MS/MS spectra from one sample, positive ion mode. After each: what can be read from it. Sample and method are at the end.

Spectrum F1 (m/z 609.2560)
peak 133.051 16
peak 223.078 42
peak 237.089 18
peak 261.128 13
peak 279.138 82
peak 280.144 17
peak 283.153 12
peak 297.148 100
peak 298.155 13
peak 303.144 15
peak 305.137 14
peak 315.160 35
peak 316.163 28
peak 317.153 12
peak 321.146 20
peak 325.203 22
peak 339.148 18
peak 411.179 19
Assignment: Likely formula C30H40O13 ([M+H]+, ion C30H41O13+). This scan alone may not settle the call. Confidence 0.75. It comes off at 3.1 min.
Peaks: m/z 411.179 C24H27O6+; m/z 317.153 C22H21O2+; m/z 315.160 C19H23O4+; m/z 305.137 C17H21O5+; m/z 303.144 C14H23O7+; m/z 298.155 C19H22O3+•; m/z 297.148 C19H21O3+; m/z 283.153 C15H23O5+; m/z 279.138 C19H19O2+; m/z 261.128 C19H17O+

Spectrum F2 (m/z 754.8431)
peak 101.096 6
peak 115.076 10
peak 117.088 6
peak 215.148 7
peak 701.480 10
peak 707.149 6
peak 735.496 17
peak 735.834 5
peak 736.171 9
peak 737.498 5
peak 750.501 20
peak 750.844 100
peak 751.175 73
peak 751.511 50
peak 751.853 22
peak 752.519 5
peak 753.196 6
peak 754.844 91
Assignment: Fragments with one fitting formula: 115.076 C6H11O2+, 101.096 C6H13O+. It comes off at 9.9 min.

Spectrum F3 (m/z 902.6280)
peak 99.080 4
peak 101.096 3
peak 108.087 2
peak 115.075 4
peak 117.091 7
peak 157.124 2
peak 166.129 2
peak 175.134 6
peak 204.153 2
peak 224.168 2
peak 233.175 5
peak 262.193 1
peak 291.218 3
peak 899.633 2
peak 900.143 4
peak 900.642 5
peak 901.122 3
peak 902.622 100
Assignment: Fragments with one fitting formula: 117.091 C6H13O2+, 101.096 C6H13O+, 99.080 C6H11O+. It comes off at 8.9 min.

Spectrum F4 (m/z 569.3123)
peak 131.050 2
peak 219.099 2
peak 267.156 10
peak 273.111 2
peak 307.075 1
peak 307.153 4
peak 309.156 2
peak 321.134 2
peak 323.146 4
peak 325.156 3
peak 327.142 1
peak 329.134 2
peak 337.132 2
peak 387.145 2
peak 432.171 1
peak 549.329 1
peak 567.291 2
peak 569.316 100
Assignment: Tentative composition C24H50NaO13+. Another ion of the same compound would help confirm this. It comes off at 2.7 min.

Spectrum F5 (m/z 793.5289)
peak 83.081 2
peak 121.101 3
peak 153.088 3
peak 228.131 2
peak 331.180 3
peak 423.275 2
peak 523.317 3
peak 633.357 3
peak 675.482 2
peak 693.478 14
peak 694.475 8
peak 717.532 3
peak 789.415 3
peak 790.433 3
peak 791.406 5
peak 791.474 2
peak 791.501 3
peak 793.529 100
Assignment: Fragments with one fitting formula: 121.101 C9H13+. It comes off at 5.8 min.

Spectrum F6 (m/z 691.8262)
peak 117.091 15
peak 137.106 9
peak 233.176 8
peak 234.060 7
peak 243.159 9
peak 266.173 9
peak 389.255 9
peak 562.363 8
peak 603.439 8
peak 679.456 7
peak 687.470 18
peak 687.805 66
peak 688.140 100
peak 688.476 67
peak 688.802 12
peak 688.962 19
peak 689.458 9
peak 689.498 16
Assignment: Fragments with one fitting formula: 117.091 C6H13O2+. It comes off at 9.9 min.

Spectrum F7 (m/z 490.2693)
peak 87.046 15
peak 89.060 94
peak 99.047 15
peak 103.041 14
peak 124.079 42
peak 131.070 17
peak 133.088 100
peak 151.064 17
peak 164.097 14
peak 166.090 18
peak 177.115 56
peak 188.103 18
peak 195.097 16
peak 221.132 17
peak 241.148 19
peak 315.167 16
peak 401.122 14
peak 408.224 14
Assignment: Fragments with one fitting formula: 131.070 C6H11O3+, 89.060 C4H9O2+. Commonly read as 89.060 (polyethylene glycol unit), though other structures fit. It comes off at 3.3 min.

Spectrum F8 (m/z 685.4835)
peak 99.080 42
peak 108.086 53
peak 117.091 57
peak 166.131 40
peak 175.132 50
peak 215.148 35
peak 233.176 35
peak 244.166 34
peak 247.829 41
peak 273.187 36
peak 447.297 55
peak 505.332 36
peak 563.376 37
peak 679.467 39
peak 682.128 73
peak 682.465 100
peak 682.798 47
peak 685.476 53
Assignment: Fragments with one fitting formula: 117.091 C6H13O2+, 99.080 C6H11O+. It comes off at 9.7 min.

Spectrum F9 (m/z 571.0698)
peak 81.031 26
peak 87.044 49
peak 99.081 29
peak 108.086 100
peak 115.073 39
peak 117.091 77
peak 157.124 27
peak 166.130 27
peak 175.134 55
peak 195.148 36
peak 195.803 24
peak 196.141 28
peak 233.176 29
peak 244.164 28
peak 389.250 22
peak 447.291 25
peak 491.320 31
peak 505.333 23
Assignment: Fragments with one fitting formula: 117.091 C6H13O2+, 87.044 C4H7O2+. It comes off at 8.6 min.

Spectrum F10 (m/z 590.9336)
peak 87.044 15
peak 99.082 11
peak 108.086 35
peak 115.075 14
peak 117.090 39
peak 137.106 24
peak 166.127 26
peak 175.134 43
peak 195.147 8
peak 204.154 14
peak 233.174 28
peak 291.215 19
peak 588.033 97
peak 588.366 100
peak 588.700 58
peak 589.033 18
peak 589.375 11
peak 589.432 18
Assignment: Fragments with one fitting formula: 115.075 C6H11O2+, 87.044 C4H7O2+. It comes off at 7.3 min.

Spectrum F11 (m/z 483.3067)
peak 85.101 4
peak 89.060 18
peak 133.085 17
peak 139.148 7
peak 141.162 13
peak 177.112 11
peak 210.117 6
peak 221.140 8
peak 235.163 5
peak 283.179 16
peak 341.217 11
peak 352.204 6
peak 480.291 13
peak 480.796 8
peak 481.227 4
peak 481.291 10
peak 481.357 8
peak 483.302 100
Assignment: Fragments with one fitting formula: 139.148 C10H19+, 89.060 C4H9O2+, 85.101 C6H13+. Commonly read as 89.060 (polyethylene glycol unit), though other structures fit. It comes off at 6.0 min.

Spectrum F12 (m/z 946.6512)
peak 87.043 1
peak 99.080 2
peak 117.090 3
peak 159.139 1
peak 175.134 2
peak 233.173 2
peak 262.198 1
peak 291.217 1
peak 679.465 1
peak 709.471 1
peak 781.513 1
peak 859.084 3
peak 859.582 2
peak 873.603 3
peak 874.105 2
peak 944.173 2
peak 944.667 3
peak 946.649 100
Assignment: Fragments with one fitting formula: 87.043 C4H7O2+. It comes off at 8.9 min.

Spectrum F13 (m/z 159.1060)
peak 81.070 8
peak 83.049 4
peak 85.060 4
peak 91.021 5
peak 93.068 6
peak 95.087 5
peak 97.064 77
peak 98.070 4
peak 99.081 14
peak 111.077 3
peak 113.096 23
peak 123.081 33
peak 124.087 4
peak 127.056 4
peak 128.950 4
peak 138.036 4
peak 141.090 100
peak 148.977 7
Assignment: Unassigned. It comes off at 1.0 min.

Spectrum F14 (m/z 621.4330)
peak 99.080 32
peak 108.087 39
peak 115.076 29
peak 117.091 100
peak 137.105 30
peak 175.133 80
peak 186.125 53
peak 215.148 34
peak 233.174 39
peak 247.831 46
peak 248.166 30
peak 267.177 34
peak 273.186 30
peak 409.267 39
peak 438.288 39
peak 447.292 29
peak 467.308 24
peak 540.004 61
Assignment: Fragments with one fitting formula: 117.091 C6H13O2+, 99.080 C6H11O+. It comes off at 9.1 min.

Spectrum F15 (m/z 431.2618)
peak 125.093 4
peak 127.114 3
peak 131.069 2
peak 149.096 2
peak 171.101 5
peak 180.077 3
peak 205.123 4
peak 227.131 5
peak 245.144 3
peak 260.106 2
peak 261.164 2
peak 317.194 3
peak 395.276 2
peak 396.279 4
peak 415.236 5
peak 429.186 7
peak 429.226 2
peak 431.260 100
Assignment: Fragments with one fitting formula: 149.096 C10H13O+. It comes off at 4.3 min.

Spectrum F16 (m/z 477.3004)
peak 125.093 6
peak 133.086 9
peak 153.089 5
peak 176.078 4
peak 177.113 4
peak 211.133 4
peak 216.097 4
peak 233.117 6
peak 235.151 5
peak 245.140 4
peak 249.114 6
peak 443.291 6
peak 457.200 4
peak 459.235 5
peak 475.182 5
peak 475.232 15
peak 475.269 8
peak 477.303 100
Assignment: Fragments with one fitting formula: 133.086 C6H13O3+. Commonly read as 133.086 (polyethylene glycol unit), though other structures fit. It comes off at 3.7 min.

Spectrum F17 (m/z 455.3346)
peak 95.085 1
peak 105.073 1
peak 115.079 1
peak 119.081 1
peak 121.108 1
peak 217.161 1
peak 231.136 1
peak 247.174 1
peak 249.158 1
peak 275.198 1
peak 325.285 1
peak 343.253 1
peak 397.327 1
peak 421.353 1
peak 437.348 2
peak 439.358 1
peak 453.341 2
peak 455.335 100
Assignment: Fragments with one fitting formula: 119.081 C4H11N2O2+, 95.085 C7H11+. It comes off at 7.7 min.
